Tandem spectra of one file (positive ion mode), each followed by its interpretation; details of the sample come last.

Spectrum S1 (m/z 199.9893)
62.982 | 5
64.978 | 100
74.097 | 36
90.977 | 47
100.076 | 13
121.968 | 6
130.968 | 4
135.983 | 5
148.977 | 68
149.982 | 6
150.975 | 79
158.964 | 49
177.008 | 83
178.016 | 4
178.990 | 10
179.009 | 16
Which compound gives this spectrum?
Reads as inorganic or metal-containing ion. This scan alone may not settle the call. Confidence 0.76. Elutes at 6.3 min.

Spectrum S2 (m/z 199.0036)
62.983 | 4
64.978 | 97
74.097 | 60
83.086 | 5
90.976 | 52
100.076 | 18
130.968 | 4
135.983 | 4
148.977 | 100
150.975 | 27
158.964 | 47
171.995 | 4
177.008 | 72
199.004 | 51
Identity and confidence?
Reads as inorganic or metal-containing ion. Confidence 0.80. Elutes at 6.3 min.

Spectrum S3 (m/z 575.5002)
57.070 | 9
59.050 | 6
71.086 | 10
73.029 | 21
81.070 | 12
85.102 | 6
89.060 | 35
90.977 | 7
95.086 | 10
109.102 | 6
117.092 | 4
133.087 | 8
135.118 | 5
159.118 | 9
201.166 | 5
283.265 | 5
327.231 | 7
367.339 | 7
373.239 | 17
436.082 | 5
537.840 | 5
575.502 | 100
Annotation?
Formula: undetermined. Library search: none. Elutes at 6.3 min.

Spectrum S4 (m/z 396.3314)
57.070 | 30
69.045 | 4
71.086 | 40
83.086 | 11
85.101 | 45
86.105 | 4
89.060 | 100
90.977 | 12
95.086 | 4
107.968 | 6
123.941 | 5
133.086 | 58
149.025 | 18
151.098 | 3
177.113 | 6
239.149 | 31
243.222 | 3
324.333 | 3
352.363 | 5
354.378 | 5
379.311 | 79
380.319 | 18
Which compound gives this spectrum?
Formula: undetermined. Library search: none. Elutes at 6.4 min.

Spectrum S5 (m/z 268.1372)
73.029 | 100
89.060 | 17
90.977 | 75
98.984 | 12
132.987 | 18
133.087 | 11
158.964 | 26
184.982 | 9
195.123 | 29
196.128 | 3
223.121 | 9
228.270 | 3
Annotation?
Formula: undetermined. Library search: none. Elutes at 6.4 min.

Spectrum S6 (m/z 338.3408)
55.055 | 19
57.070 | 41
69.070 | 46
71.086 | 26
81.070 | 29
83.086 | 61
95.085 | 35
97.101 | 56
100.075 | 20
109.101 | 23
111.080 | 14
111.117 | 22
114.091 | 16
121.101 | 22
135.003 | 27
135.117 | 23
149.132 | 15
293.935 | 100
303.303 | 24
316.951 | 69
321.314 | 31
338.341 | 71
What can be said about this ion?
Formula: undetermined. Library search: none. Elutes at 6.4 min.

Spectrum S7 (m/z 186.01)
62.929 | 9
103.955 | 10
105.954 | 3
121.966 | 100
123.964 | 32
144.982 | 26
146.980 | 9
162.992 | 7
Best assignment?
Reads as inorganic or metal-containing ion. Confidence 0.80. Elutes at 6.4 min.

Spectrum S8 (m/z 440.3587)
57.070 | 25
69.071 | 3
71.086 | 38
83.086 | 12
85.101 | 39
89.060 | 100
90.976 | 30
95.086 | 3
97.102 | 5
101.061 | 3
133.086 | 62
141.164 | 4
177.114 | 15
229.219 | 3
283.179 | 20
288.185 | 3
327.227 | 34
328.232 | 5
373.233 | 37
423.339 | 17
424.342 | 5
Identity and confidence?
Formula: undetermined. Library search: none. Elutes at 6.4 min.

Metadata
Mass spectrometer: Q Exactive
Preparation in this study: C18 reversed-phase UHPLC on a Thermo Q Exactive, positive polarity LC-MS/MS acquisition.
Sample metadata: run type: pooled QC; method: C18 RP-UHPLC, positive mode, Q Exactive
Project: ONR HumanStudy
Tags: Sleep
